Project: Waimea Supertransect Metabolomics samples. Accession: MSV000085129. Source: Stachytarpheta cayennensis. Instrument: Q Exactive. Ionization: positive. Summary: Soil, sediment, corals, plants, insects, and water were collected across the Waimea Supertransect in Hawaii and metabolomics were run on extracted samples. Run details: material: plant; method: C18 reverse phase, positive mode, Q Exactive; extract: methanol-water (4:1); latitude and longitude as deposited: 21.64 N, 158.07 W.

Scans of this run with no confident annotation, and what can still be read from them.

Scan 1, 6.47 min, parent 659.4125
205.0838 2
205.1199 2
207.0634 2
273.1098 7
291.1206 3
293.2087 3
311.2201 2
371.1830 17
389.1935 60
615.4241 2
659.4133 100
C36H60NaO9+; most likely C36H60O9 as [M+Na]+. No structure assigned. Estimated probability 0.82.
Assigned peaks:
- 659.4133 precursor
- 389.1935 C20H30NaO6+
- 371.1830 C20H28NaO5+
- 293.2087 C16H30NaO3+
- 291.1206 C14H20NaO5+
- 273.1098 C14H18NaO4+

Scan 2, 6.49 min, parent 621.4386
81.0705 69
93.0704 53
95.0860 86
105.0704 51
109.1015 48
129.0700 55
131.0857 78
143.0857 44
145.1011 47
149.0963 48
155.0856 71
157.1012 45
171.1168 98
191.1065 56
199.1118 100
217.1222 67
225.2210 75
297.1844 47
Tentative composition C36H61O8+.
Assigned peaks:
- 297.1844 C20H25O2+
- 225.2210 C15H29O+
- 217.1222 C14H17O2+
- 199.1118 C14H15O+
- 191.1065 C12H15O2+
- 171.1168 C13H15+
- 157.1012 C12H13+
- 155.0856 C12H11+
- 149.0963 C10H13O+
- 145.1011 C11H13+
- 143.0857 C11H11+
- 131.0857 C10H11+
- 129.0700 C10H9+
- 109.1015 C8H13+
- 105.0704 C8H9+
- 95.0860 C7H11+
- 93.0704 C7H9+
- 81.0705 C6H9+

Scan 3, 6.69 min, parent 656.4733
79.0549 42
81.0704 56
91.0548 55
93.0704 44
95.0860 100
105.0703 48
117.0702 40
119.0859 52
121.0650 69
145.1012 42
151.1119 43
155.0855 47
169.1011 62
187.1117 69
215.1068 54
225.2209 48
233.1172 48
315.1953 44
Tentative composition C36H66NO9+. Estimated probability 0.66.
Assigned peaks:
- 315.1953 C20H27O3+
- 233.1172 C14H17O3+
- 225.2209 C15H29O+
- 215.1068 C14H15O2+
- 187.1117 C13H15O+
- 169.1011 C13H13+
- 155.0855 C12H11+
- 151.1119 C10H15O+
- 145.1012 C11H13+
- 121.0650 C8H9O+
- 119.0859 C9H11+
- 117.0702 C9H9+
- 105.0703 C8H9+
- 95.0860 C7H11+
- 93.0704 C7H9+
- 91.0548 C7H7+
- 81.0704 C6H9+
- 79.0549 C6H7+

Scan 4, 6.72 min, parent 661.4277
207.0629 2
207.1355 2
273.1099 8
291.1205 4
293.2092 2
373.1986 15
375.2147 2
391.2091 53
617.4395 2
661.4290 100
Tentative composition C36H62NaO9+. Estimated probability 0.70.
Assigned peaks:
- 661.4290 precursor
- 391.2091 C20H32NaO6+
- 373.1986 C20H30NaO5+
- 293.2092 C16H30NaO3+
- 291.1205 C14H20NaO5+
- 273.1099 C14H18NaO4+

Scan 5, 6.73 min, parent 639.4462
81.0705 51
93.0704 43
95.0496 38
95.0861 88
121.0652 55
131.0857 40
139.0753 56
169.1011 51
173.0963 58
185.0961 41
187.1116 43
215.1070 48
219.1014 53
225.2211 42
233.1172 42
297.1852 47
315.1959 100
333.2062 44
Tentative composition C36H63O9+. Estimated probability 0.55.
Assigned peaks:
- 333.2062 C20H29O4+
- 315.1959 C20H27O3+
- 297.1852 C20H25O2+
- 233.1172 C14H17O3+
- 225.2211 C15H29O+
- 219.1014 C13H15O3+
- 215.1070 C14H15O2+
- 187.1116 C13H15O+
- 185.0961 C13H13O+
- 173.0963 C12H13O+
- 169.1011 C13H13+
- 139.0753 C8H11O2+
- 131.0857 C10H11+
- 121.0652 C8H9O+
- 95.0861 C7H11+
- 95.0496 C6H7O+
- 93.0704 C7H9+
- 81.0705 C6H9+

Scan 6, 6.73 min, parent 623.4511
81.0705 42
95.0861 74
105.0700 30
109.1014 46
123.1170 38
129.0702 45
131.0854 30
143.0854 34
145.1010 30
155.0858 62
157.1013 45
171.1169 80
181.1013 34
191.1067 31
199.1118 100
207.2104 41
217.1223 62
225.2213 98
Candidate ion formulas, none certain: C36H63O8+ 0.82. The first would be C36H62O8 as [M+H]+. Assuming C36H63O8+: fragments: 225.2213 C15H29O+, 217.1223 C14H17O2+, 207.2104 C15H27+, 199.1118 C14H15O+, 191.1067 C12H15O2+, 181.1013 C14H13+, 171.1169 C13H15+, 157.1013 C12H13+, 155.0858 C12H11+, 145.1010 C11H13+, 143.0854 C11H11+, 131.0854 C10H11+, 129.0702 C10H9+, 123.1170 C9H15+, 109.1014 C8H13+, 105.0700 C8H9+, 95.0861 C7H11+, 81.0705 C6H9+.

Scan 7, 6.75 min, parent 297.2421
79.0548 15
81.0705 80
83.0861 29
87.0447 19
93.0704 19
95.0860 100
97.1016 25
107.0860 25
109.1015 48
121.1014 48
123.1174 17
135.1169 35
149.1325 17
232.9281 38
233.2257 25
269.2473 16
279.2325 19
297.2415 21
The ion is C18H33O3+. This scan alone may not settle the call. Estimated probability 0.96.
Assigned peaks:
- 297.2415 precursor
- 279.2325 C18H31O2+ loss of H2O
- 269.2473 C17H33O2+ loss of CO
- 149.1325 C11H17+
- 135.1169 C10H15+
- 123.1174 C9H15+
- 121.1014 C9H13+
- 109.1015 C8H13+
- 107.0860 C8H11+
- 97.1016 C7H13+
- 95.0860 C7H11+
- 93.0704 C7H9+
- 87.0447 C4H7O2+
- 83.0861 C6H11+
- 81.0705 C6H9+
- 79.0548 C6H7+

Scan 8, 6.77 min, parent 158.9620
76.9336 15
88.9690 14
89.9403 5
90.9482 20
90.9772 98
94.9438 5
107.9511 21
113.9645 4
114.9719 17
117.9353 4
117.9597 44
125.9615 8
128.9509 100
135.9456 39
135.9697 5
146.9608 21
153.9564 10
Likely inorganic or metal-containing ion. Estimated probability 0.80.
